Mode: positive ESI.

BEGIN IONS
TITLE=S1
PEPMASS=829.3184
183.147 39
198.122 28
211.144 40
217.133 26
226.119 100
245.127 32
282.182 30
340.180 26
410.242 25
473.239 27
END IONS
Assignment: Unassigned. RT = 4.9 min

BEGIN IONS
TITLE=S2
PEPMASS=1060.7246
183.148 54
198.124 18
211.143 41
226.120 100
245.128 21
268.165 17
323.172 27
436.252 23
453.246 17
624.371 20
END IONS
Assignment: No confident match or formula. RT = 5.1 min

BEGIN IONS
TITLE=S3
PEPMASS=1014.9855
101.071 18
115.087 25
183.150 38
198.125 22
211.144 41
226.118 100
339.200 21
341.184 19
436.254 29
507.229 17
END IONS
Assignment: Low-mass fragments fit 115.087 C5H11N2O+, 101.071 C4H9N2O+. RT = 5.1 min

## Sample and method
Source: Homo sapiens
Instrument: maXis
Method: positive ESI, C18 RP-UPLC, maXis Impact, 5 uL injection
Clinical group: healthy
Material: breast milk
Extract: methanol-water (4:1)
Keywords: breast milk, GNPS, SEED CMI
